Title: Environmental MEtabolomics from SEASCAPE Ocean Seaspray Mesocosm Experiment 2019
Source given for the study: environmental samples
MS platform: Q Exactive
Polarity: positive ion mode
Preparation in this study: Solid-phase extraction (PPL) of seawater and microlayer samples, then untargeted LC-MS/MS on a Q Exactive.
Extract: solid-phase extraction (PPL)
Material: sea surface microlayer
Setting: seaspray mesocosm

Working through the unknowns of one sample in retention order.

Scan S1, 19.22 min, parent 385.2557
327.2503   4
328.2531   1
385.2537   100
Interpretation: Tentatively 2-[2-[2-(2-undecoxyethoxy)ethoxy]ethoxy]acetic acid, CCCCCCCCCCCOCCOCCOCCOCC(=O)O or a related isomer (C19H38O6, [M+Na]+).
Candidates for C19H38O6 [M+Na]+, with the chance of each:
- 0.53 2-[2-[2-(2-undecoxyethoxy)ethoxy]ethoxy]acetic acid, CCCCCCCCCCCOCCOCCOCCOCC(=O)O
- 0.47 other
Peaks:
- 327.2503 C17H36NaO4+ (C2H2O2 lost)
- 385.2537 C19H38NaO6+ (precursor)

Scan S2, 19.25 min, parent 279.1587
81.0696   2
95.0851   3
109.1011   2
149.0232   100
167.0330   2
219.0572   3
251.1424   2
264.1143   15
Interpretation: C16H23O4+; most likely C16H22O4 as [M+H]+. No structure assigned. Likely class: Benzene and substituted derivatives.
Candidates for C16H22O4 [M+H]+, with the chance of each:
- 0.30 Dibutyl phthalate, CCCCOC(=O)c1ccccc1C(=O)OCCCC
- 0.17 Diisobutyl phthalate, CC(C)COC(=O)c1ccccc1C(=O)OCC(C)C
- 0.53 other
Peaks:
- 149.0232 C8H5O3+

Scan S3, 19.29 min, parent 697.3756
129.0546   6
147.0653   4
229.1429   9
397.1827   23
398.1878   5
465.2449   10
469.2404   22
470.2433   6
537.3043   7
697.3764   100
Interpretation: Tentative composition C34H58NaO13+.
Peaks:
- 129.0546 C6H9O3+
- 147.0653 C6H11O4+
- 229.1429 C12H21O4+
- 397.1827 C18H30NaO8+
- 465.2449 C23H38NaO8+
- 469.2404 C22H38NaO9+
- 537.3043 C29H45O9+
- 697.3764 C34H58NaO13+ (precursor)

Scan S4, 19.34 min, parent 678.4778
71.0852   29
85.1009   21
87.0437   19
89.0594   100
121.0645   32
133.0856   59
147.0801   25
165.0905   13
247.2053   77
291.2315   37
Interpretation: Tentatively CCCCCCCCCc1ccc(OCCOCCOCCOCCOCCOCCOCCOCCOCCOCCO)cc1 or a related isomer (C35H64O11, [M+NH4]+).
Candidates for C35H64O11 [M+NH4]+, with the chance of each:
- 0.17 CCCCCCCCCc1ccc(OCCOCCOCCOCCOCCOCCOCCOCCOCCOCCO)cc1
- 0.14 CCCCCCC(C)(C)c1ccc(OCCOCCOCCOCCOCCOCCOCCOCCOCCOCCO)cc1
- 0.06 CC(C)CC(C)CC(C)c1ccc(OCCOCCOCCOCCOCCOCCOCCOCCOCCOCCO)cc1
- 0.63 other
Peaks:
- 71.0852 C5H11+
- 85.1009 C6H13+
- 87.0437 C4H7O2+
- 89.0594 C4H9O2+
- 121.0645 C8H9O+
- 133.0856 C6H13O3+
- 147.0801 C10H11O+
- 165.0905 C10H13O2+
- 247.2053 C17H27O+
- 291.2315 C19H31O2+

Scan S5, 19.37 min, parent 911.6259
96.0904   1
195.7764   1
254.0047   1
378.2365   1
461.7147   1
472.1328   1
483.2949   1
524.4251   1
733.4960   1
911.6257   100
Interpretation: Tentative composition C45H92NaO16+. This ion alone may not settle the call.

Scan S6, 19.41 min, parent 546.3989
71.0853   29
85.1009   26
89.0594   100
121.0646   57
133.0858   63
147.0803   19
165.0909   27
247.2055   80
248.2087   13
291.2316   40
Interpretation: Tentatively CCCCCCCCCc1ccc(OCCOCCOCCOCCOCCOCCOCCO)cc1 or a related isomer (C29H52O8, [M+NH4]+). Likely class: Benzene and substituted derivatives.
Candidates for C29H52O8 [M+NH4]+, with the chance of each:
- 0.22 CCCCCCCCCc1ccc(OCCOCCOCCOCCOCCOCCOCCO)cc1
- 0.18 CCCCCCC(C)(C)c1ccc(OCCOCCOCCOCCOCCOCCOCCO)cc1
- 0.60 other
Peaks:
- 71.0853 C5H11+
- 85.1009 C6H13+
- 121.0646 C8H9O+
- 147.0803 C10H11O+
- 165.0909 C10H13O2+
- 247.2055 C17H27O+
- 291.2316 C19H31O2+

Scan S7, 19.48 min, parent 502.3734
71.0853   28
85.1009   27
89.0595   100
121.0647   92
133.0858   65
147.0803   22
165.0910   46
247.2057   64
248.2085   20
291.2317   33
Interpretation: Tentatively CCCCCCCCCc1ccc(OCCOCCOCCOCCOCCOCCO)cc1 or a related isomer (C27H48O7, [M+NH4]+). Likely class: Benzene and substituted derivatives.
Candidates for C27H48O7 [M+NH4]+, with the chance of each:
- 0.21 CCCCCCC(C)(C)c1ccc(OCCOCCOCCOCCOCCOCCO)cc1
- 0.14 CCCCCCCCCc1ccc(OCCOCCOCCOCCOCCOCCO)cc1
- 0.65 other
Peaks:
- 71.0853 C5H11+
- 85.1009 C6H13+
- 121.0647 C8H9O+
- 147.0803 C10H11O+
- 165.0910 C10H13O2+
- 247.2057 C17H27O+

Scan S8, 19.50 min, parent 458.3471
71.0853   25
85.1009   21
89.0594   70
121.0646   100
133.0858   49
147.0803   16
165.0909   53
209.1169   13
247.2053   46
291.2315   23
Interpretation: Tentatively CCCCCCCCCc1ccc(OCCOCCOCCOCCOCCO)cc1 or a related isomer (C25H44O6, [M+NH4]+). Likely class: Benzene and substituted derivatives.
Candidates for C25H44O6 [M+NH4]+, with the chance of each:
- 0.17 CCCCCCCCCc1ccc(OCCOCCOCCOCCOCCO)cc1
- 0.13 CCCCCCC(C)(C)c1ccc(OCCOCCOCCOCCOCCO)cc1
- 0.70 other
Peaks:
- 71.0853 C5H11+
- 85.1009 C6H13+
- 121.0646 C8H9O+
- 147.0803 C10H11O+
- 165.0909 C10H13O2+
- 209.1169 C12H17O3+
- 247.2053 C17H27O+

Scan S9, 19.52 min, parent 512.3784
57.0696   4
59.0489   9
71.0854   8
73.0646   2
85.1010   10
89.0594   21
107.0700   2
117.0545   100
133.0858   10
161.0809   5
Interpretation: Likely CCCCCCCCCCOCCOCCOCCOCCOCCOCCOCC(=O)OC or a close isomer (C25H50O9, [M+NH4]+). Likely class: Carboxylic acids and derivatives.
Candidates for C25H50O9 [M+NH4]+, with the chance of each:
- 0.73 CCCCCCCCCCOCCOCCOCCOCCOCCOCCOCC(=O)OC
- 0.27 other
Peaks:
- 57.0696 C4H9+
- 59.0489 C3H7O+
- 71.0854 C5H11+
- 85.1010 C6H13+
- 89.0594 C4H9O2+
- 117.0545 C5H9O3+
- 133.0858 C6H13O3+
- 161.0809 C7H13O4+

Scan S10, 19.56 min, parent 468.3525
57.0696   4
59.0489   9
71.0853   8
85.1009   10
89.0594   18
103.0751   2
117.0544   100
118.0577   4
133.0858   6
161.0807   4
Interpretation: Likely CCCCCCCCCCOCCOCCOCCOCCOCCOCC(=O)OC or a close isomer (C23H46O8, [M+NH4]+). Likely class: Carboxylic acids and derivatives.
Candidates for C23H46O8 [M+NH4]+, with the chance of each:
- 0.74 CCCCCCCCCCOCCOCCOCCOCCOCCOCC(=O)OC
- 0.26 other
Peaks:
- 59.0489 C3H7O+
- 71.0853 C5H11+
- 85.1009 C6H13+
- 89.0594 C4H9O2+
- 117.0544 C5H9O3+
- 133.0858 C6H13O3+
- 161.0807 C7H13O4+

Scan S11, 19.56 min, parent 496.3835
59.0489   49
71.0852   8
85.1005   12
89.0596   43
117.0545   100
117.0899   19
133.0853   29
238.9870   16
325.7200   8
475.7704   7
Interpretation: Tentatively CCCCCCCCCCCCOCCOCCOCCOCCOCCOCC(=O)OC or a related isomer (C25H50O8, [M+NH4]+). Likely class: Carboxylic acids and derivatives.
Candidates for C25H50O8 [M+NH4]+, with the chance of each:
- 0.32 CCCCCCCCCCCCOCCOCCOCCOCCOCCOCC(=O)OC
- 0.68 other
Peaks:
- 59.0489 C3H7O+
- 71.0852 C5H11+
- 85.1005 C6H13+
- 89.0596 C4H9O2+
- 117.0545 C5H9O3+
- 117.0899 C6H13O2+
- 133.0853 C6H13O3+

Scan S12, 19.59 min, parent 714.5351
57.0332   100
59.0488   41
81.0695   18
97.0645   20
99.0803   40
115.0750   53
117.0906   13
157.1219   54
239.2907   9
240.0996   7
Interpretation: Tentative composition C36H76NO12+.
Candidates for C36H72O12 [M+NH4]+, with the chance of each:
- 0.14 C=CCOCC(C)OCC(C)OCC(C)OCC(C)OCC(C)OCC(C)OCC(C)OCC(C)OCC(C)OCC(C)OCC(C)O (in silico)
- 0.86 other
Peaks:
- 57.0332 C3H5O+
- 59.0488 C3H7O+
- 81.0695 C6H9+
- 97.0645 C6H9O+
- 99.0803 C6H11O+
- 115.0750 C6H11O2+
- 117.0906 C6H13O2+
- 157.1219 C9H17O2+

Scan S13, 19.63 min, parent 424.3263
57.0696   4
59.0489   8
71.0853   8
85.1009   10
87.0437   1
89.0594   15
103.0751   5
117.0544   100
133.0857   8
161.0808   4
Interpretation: Likely CCCCCCCCCCOCCOCCOCCOCCOCC(=O)OC or a close isomer (C21H42O7, [M+NH4]+). Likely class: Carboxylic acids and derivatives.
Candidates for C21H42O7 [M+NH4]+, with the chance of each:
- 0.71 CCCCCCCCCCOCCOCCOCCOCCOCC(=O)OC
- 0.29 other
Peaks:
- 59.0489 C3H7O+
- 71.0853 C5H11+
- 85.1009 C6H13+
- 89.0594 C4H9O2+
- 103.0751 C5H11O2+
- 117.0544 C5H9O3+
- 133.0857 C6H13O3+

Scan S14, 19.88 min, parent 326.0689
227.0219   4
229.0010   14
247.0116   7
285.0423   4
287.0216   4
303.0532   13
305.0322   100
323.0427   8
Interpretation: Reads as metal adduct ion.

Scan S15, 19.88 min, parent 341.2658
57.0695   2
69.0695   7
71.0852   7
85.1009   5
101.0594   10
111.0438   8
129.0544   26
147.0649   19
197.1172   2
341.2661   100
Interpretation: Tentative composition C20H37O4+.
Candidates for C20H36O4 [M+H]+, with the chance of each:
- 0.04 6-O-(3-methylbut-3-enyl) 1-O-nonyl hexanedioate, C=C(C)CCOC(=O)CCCCC(=O)OCCCCCCCCC
- 0.04 1-O-nonyl 6-O-pent-4-en-2-yl hexanedioate, C=CCC(C)OC(=O)CCCCC(=O)OCCCCCCCCC
- 0.03 1-O-nonyl 6-O-pent-4-enyl hexanedioate, C=CCCCOC(=O)CCCCC(=O)OCCCCCCCCC
- 0.89 other
Peaks:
- 57.0695 C4H9+
- 69.0695 C5H9+
- 71.0852 C5H11+
- 85.1009 C6H13+
- 101.0594 C5H9O2+
- 111.0438 C6H7O2+
- 129.0544 C6H9O3+
- 147.0649 C6H11O4+
- 197.1172 C11H17O3+
- 341.2661 C20H37O4+ (precursor)
